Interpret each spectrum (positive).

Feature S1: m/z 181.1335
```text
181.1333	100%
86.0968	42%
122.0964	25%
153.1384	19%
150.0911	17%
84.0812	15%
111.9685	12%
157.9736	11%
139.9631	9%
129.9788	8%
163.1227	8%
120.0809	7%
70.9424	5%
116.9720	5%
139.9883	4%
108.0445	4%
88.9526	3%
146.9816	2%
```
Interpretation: C10H17N2O+; most likely C10H16N2O as [M+H]+. No structure assigned. (p = 0.78). RT = 2.6 min

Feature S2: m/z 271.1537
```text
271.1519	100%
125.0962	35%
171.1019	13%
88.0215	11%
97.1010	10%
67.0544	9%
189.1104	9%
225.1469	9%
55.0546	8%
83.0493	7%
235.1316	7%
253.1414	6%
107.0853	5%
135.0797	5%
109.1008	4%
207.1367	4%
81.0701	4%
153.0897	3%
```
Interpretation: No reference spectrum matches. No confident formula. Precursor loses CH2O2 + H2O to 207.1367, C6H10O4 to 125.0962, C6H10O5 to 109.1008. Small ions: 171.1019 C9H15O3+, 125.0962 C8H13O+, 97.1010 C7H13+. RT = 9.1 min

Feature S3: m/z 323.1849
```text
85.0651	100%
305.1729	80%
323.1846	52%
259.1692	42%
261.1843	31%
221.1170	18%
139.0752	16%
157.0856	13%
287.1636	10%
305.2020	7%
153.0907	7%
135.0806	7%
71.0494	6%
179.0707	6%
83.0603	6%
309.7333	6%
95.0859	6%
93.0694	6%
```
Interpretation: C18H27O5+; most likely C18H26O5 as [M+H]+. No structure assigned. (p = 0.71). RT = 11.8 min

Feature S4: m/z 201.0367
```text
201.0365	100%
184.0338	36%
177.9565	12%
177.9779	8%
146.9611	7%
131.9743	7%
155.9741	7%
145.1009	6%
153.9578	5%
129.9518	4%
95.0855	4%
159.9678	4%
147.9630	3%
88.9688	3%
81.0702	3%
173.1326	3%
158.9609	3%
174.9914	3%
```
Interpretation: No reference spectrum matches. No confident formula. RT = 9.1 min

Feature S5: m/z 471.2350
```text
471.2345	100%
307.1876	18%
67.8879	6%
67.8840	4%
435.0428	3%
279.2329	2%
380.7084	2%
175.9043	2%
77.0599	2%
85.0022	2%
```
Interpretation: Fragments: 307.1876 C16H28NaO4+, 77.0599 C3H9O2+. Best ion formula, uncertain: C25H36NaO7+. RT = 12.9 min

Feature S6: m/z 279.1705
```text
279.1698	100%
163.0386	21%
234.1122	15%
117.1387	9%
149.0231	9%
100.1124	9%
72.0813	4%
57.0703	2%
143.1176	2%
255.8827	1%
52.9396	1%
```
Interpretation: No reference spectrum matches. Tentative formulas, best first: C15H23N2O3+ 0.56. If right, neutral C15H22N2O3, [M+H]+. Assuming C15H23N2O3+: main product ions: 234.1122 C13H16NO3+, 163.0386 C9H7O3+, 149.0231 C8H5O3+, 117.1387 C6H17N2+, 100.1124 C6H14N+, 72.0813 C4H10N+. Precursor loses C2H7N to 234.1122. RT = 1.7 min

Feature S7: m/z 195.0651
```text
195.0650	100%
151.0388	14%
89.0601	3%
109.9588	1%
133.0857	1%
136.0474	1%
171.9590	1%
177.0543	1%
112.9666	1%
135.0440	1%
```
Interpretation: Fragments: 177.0543 C10H9O3+, 151.0388 C8H7O3+, 135.0440 C8H7O2+. C10H11O4+; most likely C10H10O4 as [M+H]+. No structure assigned. (p = 0.79). RT = 2.1 min

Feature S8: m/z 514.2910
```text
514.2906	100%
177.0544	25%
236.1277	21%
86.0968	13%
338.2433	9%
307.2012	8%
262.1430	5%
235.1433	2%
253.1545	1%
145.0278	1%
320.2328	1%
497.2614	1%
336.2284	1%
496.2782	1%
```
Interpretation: Assigned ions: 236.1277 C13H18NO3+, 177.0544 C10H9O3+, 86.0968 C5H12N+. Best ion formula, uncertain: C28H40N3O6+. (p = 0.74). RT = 7.3 min.
Possible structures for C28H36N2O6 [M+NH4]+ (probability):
  COc1cc(C=CC(=O)NCCCCCCCCNC(=O)C=Cc2ccc(O)c(OC)c2)ccc1O, p=29%
  not listed, p=71%

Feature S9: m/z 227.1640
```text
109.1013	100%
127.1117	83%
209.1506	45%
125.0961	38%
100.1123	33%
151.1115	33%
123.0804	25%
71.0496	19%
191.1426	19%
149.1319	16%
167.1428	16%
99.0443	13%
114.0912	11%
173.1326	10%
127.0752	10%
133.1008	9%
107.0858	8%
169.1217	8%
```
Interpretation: Peaks explained: 127.1117 C8H15O+, 125.0961 C8H13O+, 109.1013 C8H13+. C13H23O3+; most likely C13H22O3 as [M+H]+. No structure assigned. (p = 0.88). RT = 7.5 min.
Possible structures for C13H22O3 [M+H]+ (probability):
  6,6-dimethyl-2,5,10-undecanetrione, CC(=O)CCCC(C)(C)C(=O)CCC(C)=O, p=19%
  not listed, p=81%

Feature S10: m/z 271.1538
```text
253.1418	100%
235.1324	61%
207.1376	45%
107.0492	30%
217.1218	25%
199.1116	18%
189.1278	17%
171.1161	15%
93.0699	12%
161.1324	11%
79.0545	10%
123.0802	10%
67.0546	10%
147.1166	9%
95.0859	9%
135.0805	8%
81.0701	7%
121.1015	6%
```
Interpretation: C14H23O5+; most likely C14H22O5 as [M+H]+. No structure assigned. (p = 0.79). RT = 8.4 min

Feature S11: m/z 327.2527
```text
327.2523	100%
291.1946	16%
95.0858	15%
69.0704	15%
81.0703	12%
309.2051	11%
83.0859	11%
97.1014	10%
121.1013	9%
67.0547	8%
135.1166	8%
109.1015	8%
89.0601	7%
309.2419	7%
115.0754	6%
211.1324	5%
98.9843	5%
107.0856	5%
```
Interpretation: Main product ions: 121.1013 C9H13+, 97.1014 C7H13+, 95.0858 C7H11+, 83.0859 C6H11+, 81.0703 C6H9+, 69.0704 C5H9+. C19H35O4+; most likely C19H34O4 as [M+H]+. No structure assigned. (p = 0.71). RT = 10.1 min

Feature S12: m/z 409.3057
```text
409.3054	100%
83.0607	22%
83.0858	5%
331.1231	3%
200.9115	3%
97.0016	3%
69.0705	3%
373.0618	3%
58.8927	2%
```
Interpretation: Main product ions: 83.0858 C6H11+, 83.0607 C4H7N2+, 69.0705 C5H9+. Best ion formula, uncertain: C23H41N2O4+. (p = 0.71). RT = 11.8 min

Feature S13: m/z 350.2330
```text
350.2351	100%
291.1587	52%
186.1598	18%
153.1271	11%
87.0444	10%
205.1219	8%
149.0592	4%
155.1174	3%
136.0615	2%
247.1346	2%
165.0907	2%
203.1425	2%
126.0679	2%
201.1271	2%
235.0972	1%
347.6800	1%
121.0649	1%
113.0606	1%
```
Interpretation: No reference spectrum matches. No confident formula. Precursor loses C3H9N to 291.1587. Small ions: 155.1174 C8H15N2O+, 153.1271 C10H17O+, 87.0444 C4H7O2+. RT = 7.0 min

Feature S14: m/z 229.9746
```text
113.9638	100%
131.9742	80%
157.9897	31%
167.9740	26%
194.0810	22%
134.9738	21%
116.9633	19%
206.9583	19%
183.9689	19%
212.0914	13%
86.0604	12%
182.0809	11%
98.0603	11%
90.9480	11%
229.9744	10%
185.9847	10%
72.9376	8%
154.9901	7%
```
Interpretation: Likely inorganic or metal-containing ion. (p = 0.80). RT = 1.1 min

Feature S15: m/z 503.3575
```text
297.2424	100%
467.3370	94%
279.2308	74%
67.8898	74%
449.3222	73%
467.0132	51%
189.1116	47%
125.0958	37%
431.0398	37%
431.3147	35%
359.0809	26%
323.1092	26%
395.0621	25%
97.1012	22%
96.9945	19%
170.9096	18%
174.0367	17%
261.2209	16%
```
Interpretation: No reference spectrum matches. Tentative formulas, best first: C27H51O8+ 0.37. Precursor loses 2 H2O to 467.3370. Small ions: 125.0958 C8H13O+, 97.1012 C7H13+. RT = 13.5 min

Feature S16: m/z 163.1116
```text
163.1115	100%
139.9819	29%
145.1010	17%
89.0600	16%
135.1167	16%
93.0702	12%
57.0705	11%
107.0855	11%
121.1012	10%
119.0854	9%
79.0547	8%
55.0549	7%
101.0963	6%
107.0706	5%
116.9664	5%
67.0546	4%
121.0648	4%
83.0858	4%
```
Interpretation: Main product ions: 145.1010 C11H13+, 135.1167 C10H15+, 93.0702 C7H9+. The ion is C11H15O+. (p = 1.00). RT = 8.0 min

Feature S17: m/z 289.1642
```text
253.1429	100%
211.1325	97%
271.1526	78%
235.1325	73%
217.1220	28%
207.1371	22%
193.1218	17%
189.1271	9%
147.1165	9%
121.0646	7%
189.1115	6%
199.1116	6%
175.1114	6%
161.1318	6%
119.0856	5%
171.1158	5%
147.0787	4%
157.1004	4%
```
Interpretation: Fragment formulas: 253.1429 C14H21O4+, 235.1325 C14H19O3+, 217.1220 C14H17O2+, 211.1325 C12H19O3+, 207.1371 C13H19O2+, 193.1218 C12H17O2+. C14H25O6+; most likely C14H24O6 as [M+H]+. No structure assigned. (p = 0.77). RT = 7.6 min

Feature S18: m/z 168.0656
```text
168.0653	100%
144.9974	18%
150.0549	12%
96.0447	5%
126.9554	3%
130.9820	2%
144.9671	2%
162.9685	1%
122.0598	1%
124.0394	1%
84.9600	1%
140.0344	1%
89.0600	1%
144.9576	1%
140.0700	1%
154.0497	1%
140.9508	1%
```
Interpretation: Fragment formulas: 150.0549 C8H8NO2+, 124.0394 C6H6NO2+, 122.0598 C7H8NO+, 96.0447 C5H6NO+. Best ion formula, uncertain: C8H10NO3+. RT = 1.0 min

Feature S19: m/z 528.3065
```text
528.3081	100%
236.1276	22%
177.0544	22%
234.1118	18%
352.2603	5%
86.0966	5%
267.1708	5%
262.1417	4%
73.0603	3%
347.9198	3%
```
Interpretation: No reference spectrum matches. Tentative formulas, best first: C29H42N3O6+ 0.32. Small ions: 86.0966 C5H12N+. RT = 7.3 min

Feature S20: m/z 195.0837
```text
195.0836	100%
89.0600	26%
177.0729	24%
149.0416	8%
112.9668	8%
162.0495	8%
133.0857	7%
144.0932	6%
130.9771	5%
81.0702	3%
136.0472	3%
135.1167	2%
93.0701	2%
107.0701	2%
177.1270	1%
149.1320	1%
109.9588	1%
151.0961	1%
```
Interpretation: Best ion formula, uncertain: C11H15OS+. The call may need more than this one scan. (p = 0.83). RT = 8.9 min

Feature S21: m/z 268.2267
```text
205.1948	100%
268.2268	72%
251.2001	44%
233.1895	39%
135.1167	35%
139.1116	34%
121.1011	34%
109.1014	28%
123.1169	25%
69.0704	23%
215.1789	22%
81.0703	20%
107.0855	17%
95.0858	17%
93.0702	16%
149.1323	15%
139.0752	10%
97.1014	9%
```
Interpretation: The ion is C16H30NO2+. This scan alone may not settle the call. (p = 0.98). RT = 13.7 min

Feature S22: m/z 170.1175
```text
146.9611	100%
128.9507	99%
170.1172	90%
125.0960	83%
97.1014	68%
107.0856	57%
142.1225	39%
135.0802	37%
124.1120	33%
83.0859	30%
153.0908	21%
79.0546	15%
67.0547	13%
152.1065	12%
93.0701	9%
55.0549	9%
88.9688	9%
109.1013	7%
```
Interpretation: Fragment formulas: 125.0960 C8H13O+, 107.0856 C8H11+, 97.1014 C7H13+. The ion is C9H16NO2+. (p = 0.99). RT = 6.0 min

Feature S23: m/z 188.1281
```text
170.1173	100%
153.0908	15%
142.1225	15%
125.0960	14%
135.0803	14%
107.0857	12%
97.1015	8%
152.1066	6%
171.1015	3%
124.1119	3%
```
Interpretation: Main product ions: 170.1173 C9H16NO2+, 153.0908 C9H13O2+. [M+H]+ of C9H17NO3; best candidate, uncertain: 9-amino-9-oxononanoic acid, NC(=O)CCCCCCCC(=O)O. (p = 0.52). RT = 5.9 min.
Possible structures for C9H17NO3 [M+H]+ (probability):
  9-amino-9-oxononanoic acid, NC(=O)CCCCCCCC(=O)O, p=52%
  8-amino-7-oxononanoic acid, CC(N)C(=O)CCCCCC(=O)O, p=7%
  8-amino-2-methyl-8-oxooctanoic acid, CC(CCCCCC(N)=O)C(=O)O, p=5%
  not listed, p=36%

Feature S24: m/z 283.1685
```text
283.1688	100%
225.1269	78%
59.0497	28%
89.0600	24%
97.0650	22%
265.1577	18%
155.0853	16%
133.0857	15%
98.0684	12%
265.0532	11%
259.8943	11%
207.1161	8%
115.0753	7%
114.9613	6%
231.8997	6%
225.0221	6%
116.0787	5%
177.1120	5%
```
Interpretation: Fragments: 265.1577 C19H21O+, 225.1269 C16H17O+, 97.0650 C6H9O+, 59.0497 C3H7O+. Best ion formula, uncertain: C19H23O2+. (p = 0.70). RT = 11.7 min

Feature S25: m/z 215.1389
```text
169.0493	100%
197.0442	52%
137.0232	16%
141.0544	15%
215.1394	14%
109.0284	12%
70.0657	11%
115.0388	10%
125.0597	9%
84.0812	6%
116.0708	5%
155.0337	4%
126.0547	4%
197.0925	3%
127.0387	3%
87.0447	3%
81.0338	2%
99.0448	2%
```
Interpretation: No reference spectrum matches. No confident formula. Small ions: 141.0544 C7H9O3+, 125.0597 C7H9O2+, 115.0388 C5H7O3+. RT = 1.3 min

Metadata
Organism: Solanum cladotrichum
Acquired on: Q Exactive Plus
Preparation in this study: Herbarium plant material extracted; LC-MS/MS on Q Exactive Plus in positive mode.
Material: herbarium plant specimen
Method: positive mode, Q Exactive Plus
Title: RFA Herbarium Solanum samples 2018
Tags: Solanum, Herbarium
